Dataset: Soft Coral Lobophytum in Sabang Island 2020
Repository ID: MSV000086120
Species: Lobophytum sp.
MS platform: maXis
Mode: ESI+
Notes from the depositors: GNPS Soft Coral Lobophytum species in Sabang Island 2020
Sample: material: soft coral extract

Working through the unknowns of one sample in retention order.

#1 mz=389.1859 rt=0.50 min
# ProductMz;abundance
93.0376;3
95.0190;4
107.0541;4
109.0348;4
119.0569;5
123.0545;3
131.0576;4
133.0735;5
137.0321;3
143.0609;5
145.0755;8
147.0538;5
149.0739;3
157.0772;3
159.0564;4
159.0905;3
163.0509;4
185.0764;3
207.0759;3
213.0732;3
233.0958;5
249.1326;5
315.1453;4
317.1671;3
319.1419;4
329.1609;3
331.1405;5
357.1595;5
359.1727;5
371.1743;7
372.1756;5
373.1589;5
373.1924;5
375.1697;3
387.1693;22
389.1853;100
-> Precursor loses H2O to 371.1743, CH4O to 357.1595. Tentative composition C24H25N2O3+. May be an in-source fragment.

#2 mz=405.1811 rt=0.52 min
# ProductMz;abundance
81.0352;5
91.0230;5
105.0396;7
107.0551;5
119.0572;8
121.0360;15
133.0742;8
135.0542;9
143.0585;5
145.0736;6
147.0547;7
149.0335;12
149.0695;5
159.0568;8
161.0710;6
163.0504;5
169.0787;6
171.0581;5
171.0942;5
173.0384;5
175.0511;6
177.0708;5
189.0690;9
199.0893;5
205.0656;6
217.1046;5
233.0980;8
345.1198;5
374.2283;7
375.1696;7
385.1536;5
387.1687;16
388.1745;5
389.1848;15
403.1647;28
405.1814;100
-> Precursor loses H2O to 387.1687, CH2O to 375.1696. Tentative composition C24H25N2O4+. This scan alone may not settle the call.

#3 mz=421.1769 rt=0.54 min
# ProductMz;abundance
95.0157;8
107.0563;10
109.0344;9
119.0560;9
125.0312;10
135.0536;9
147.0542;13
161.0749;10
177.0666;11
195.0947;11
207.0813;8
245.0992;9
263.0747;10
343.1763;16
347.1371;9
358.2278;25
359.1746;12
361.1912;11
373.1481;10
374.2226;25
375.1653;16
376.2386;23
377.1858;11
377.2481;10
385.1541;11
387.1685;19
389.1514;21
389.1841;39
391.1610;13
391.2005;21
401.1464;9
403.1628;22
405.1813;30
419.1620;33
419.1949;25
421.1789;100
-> Precursor loses 2 H2O to 385.1541, CO2 to 377.1858. No confident formula. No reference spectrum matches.

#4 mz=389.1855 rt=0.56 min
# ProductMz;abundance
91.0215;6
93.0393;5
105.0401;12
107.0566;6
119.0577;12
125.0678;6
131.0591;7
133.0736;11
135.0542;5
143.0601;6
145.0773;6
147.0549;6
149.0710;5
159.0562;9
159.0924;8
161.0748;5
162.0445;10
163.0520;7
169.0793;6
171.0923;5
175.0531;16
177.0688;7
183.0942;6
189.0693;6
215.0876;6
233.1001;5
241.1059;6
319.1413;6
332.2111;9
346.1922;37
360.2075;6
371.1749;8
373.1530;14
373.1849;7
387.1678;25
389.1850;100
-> Precursor loses H2O to 371.1749. Low-mass fragments fit 147.0549 C8H7N2O+. No confident formula. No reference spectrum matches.

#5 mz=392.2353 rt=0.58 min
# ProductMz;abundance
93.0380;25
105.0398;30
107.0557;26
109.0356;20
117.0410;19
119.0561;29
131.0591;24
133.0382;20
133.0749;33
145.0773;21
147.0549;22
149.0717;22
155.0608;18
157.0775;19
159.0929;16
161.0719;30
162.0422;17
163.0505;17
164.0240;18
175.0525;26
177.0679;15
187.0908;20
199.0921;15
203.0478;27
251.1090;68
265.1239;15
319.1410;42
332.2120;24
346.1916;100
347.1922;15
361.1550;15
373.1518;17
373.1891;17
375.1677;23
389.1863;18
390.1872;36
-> Precursor loses C2H6O to 346.1916. Low-mass fragments fit 155.0608 C10H7N2+, 147.0549 C8H7N2O+. No confident formula. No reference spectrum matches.

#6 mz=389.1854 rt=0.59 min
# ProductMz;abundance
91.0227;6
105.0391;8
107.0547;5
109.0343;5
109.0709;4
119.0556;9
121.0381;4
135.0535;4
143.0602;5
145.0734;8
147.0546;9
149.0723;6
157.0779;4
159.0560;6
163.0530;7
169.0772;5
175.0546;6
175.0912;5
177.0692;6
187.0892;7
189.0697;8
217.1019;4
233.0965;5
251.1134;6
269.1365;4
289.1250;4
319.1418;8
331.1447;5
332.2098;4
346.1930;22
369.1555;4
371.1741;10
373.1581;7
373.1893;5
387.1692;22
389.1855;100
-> Precursor loses H2O to 371.1741. Tentative composition C24H25N2O3+. May be an in-source fragment.

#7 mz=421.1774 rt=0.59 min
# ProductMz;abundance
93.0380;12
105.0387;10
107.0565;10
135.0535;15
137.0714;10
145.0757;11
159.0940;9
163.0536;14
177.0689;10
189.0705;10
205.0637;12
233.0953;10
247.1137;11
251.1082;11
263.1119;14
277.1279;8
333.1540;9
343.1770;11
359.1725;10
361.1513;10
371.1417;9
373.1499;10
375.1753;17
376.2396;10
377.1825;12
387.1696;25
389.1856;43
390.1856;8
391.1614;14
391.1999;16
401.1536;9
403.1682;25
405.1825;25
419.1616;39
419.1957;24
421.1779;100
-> Low-mass fragments fit 137.0714 C7H9N2O+. No confident formula. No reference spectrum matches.

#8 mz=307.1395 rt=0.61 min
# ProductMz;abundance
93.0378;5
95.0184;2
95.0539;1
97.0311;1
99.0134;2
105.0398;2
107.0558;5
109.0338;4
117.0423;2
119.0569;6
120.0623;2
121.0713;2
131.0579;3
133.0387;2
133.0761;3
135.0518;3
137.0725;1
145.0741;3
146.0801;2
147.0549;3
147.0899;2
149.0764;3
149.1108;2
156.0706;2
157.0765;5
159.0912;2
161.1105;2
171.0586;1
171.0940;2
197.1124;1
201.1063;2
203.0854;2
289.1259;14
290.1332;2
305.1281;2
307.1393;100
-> Low-mass fragments fit 147.0549 C8H7N2O+. No confident formula. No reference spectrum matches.

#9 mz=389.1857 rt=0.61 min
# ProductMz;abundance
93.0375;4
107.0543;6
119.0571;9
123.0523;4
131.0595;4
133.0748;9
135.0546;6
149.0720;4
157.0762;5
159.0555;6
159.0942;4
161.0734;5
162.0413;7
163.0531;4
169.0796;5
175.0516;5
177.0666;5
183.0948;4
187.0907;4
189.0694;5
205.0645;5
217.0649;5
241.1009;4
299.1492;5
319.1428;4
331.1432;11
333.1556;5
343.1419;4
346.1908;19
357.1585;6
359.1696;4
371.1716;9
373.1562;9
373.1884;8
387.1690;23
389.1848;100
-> Precursor loses CH4O to 357.1585. Tentative composition C24H25N2O3+. May be an in-source fragment.

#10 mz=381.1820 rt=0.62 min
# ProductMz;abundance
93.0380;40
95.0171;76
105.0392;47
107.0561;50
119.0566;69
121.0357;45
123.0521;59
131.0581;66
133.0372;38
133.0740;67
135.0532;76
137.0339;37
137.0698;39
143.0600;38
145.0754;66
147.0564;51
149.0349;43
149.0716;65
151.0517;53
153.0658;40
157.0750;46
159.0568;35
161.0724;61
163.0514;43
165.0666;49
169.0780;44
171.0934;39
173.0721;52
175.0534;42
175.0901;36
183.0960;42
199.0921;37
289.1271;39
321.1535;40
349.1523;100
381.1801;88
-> Tentative composition C22H25N2O4+. This scan alone may not settle the call.

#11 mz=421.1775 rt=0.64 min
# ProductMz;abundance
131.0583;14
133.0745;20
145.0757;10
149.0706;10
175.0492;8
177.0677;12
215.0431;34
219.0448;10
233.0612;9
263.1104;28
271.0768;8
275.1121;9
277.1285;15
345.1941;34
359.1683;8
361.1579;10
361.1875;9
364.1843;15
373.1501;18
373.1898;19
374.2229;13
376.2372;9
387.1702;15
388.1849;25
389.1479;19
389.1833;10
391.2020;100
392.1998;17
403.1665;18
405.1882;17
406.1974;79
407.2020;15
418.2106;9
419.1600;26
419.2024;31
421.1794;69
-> Precursor loses H2O to 403.1665. Low-mass fragments fit 149.0706 C8H9N2O+. No confident formula. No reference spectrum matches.

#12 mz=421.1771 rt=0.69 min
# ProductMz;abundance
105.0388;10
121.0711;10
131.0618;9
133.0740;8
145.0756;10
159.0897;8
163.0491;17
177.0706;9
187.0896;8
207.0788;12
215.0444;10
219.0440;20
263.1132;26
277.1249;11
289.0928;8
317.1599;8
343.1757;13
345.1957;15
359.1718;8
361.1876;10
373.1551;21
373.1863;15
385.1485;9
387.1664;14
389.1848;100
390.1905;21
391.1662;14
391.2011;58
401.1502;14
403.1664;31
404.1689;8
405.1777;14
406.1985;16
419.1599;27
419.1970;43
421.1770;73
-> Precursor loses H2O to 403.1664, CH2O to 391.1662. No confident formula. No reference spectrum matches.

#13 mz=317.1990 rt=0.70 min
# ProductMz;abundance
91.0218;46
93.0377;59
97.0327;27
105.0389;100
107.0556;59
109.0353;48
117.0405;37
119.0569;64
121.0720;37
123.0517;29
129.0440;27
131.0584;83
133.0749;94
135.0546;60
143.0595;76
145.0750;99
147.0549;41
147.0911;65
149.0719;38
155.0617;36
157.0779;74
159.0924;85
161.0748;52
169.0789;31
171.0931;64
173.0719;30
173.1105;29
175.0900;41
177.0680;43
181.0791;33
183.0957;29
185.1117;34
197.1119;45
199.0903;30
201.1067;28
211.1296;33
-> No confident formula. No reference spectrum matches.

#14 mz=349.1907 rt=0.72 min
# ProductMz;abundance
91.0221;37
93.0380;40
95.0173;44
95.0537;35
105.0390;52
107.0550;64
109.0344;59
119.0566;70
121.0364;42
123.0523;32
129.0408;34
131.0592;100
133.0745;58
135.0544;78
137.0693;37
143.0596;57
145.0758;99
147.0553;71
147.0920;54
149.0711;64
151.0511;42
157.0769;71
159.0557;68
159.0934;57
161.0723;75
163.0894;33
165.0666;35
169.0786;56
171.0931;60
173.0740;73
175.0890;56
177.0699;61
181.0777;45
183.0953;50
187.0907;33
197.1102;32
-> No confident formula. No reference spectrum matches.

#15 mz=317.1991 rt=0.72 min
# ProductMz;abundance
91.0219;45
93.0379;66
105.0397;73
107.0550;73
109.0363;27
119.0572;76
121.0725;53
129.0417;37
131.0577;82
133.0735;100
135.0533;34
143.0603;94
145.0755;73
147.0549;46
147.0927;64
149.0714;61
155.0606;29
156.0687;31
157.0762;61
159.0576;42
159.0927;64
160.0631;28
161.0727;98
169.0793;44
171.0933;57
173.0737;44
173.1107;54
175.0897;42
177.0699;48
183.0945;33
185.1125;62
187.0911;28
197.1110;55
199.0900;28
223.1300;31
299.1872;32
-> Precursor loses H2O to 299.1872. Low-mass fragments fit 155.0606 C10H7N2+. No confident formula. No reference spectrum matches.

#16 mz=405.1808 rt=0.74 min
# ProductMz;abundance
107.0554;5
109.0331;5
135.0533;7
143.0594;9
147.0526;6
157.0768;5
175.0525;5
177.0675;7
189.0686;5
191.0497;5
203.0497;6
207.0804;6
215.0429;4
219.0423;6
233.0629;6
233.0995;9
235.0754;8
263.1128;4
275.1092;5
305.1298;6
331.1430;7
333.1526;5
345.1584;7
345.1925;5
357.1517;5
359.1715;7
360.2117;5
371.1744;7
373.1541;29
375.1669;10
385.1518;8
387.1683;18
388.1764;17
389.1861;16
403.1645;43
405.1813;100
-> Precursor loses CH4O to 373.1541, C2H4O2 to 345.1584. Tentative composition C24H25N2O4+. This scan alone may not settle the call.
